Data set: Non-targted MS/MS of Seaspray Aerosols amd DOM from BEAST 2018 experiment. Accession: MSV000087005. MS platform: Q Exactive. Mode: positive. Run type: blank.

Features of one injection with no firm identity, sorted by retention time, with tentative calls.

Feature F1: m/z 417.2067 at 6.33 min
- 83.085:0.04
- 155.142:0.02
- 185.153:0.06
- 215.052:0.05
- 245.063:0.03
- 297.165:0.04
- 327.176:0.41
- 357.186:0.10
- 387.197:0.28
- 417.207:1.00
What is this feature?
Ion C18H34NaO9+, likely [M+Na]+ of C18H34O9; structure open. This ion alone may not settle the call. (p = 0.89).
Assigned peaks: 417.207 C18H34NaO9+ precursor; 387.197 C17H32NaO8+ (loss of CH2O); 357.186 C16H30NaO7+ (loss of C2H4O2); 327.176 C15H28NaO6+ (loss of C3H6O3); 297.165 C14H26NaO5+ (loss of C4H8O4); 215.052 C7H12NaO6+; 185.153 C11H21O2+; 155.142 C10H19O+; 83.085 C6H11+

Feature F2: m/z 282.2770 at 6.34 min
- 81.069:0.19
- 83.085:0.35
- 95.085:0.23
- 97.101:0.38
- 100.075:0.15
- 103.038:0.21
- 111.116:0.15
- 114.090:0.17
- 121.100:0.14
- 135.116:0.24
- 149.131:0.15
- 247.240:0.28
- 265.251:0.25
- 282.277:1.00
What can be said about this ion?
A weak lead: FA 18:1 amide, C18H35NO, [M+H]+. (p = 0.63).
Assigned peaks: 282.277 C18H36NO+ precursor; 265.251 C18H33O+ (loss of NH3); 247.240 C18H31+ (loss of H2O + NH3); 149.131 C11H17+ (loss of C7H19NO); 135.116 C10H15+ (loss of C8H21NO); 121.100 C9H13+ (loss of C9H23NO); 114.090 C6H12NO+ (loss of C12H24); 111.116 C8H15+ (loss of C10H21NO); 100.075 C5H10NO+ (loss of C13H26); 97.101 C7H13+ (loss of C11H23NO); 95.085 C7H11+ (loss of C11H25NO); 83.085 C6H11+ (loss of C12H25NO); 81.069 C6H9+

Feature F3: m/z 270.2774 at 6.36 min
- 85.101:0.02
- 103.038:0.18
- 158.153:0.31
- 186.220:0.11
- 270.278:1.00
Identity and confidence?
Ion C17H36NO+, likely [M+H]+ of C17H35NO; structure open. (p = 0.78).
Candidates for C17H35NO [M+H]+, with the chance of each: N-dodecylpentanamide, CCCCCCCCCCCCNC(=O)CCCC 11%; Capsi-amide, CC(=O)NCCCCCCCCCCCCC(C)C 6%; something else 83%
Assigned peaks: 270.278 C17H36NO+ precursor; 186.220 C12H28N+ (loss of C5H8O); 158.153 C9H20NO+ (loss of C8H16); 85.101 C6H13+ (loss of C11H23NO)

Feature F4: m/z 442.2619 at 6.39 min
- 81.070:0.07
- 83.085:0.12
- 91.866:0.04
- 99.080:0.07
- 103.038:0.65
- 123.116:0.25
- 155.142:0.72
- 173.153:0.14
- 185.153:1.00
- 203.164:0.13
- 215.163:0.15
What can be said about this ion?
Ion C19H40NO10+, likely [M+NH4]+ of C19H36O10; structure open. (p = 0.86).
Assigned peaks: 215.163 C12H23O3+; 203.164 C11H23O3+; 185.153 C11H21O2+; 173.153 C10H21O2+; 155.142 C10H19O+; 123.116 C9H15+; 103.038 C4H7O3+; 99.080 C6H11O+; 83.085 C6H11+; 81.070 C6H9+

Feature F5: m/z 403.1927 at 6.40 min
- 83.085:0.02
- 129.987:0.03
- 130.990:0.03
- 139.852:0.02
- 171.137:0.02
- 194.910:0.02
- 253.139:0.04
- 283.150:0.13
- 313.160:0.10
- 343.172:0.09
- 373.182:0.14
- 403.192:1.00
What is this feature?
Best ion formula, uncertain: C17H32NaO9+. (p = 0.70).
Assigned peaks: 403.192 C17H32NaO9+ precursor; 373.182 C16H30NaO8+ (loss of CH2O); 343.172 C15H28NaO7+ (loss of C2H4O2); 313.160 C14H26NaO6+ (loss of C3H6O3); 283.150 C13H24NaO5+ (loss of C4H8O4); 253.139 C12H22NaO4+ (loss of C5H10O5); 171.137 C10H19O2+; 83.085 C6H11+

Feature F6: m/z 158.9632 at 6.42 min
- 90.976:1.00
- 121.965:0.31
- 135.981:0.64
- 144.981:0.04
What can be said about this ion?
Reads as inorganic or metal-containing ion. (p = 0.80)

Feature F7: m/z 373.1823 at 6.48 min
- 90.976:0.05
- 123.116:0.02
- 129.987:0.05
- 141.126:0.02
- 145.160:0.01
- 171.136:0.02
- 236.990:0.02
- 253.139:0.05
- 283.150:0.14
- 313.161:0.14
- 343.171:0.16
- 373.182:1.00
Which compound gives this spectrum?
Ion C16H30NaO8+, likely [M+Na]+ of C16H30O8; structure open. (p = 0.82).
Assigned peaks: 373.182 C16H30NaO8+ precursor; 343.171 C15H28NaO7+ (loss of CH2O); 313.161 C14H26NaO6+ (loss of C2H4O2); 283.150 C13H24NaO5+ (loss of C3H6O3); 253.139 C12H22NaO4+ (loss of C4H8O4); 171.136 C10H19O2+; 141.126 C9H17O+; 123.116 C9H15+

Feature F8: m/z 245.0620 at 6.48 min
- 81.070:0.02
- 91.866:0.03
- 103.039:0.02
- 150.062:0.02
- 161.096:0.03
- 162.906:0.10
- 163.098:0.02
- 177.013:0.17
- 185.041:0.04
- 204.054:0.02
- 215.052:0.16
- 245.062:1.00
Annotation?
Precursor loses CH2O to 215.052, C2H4O2 to 185.041. Formula: undetermined. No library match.
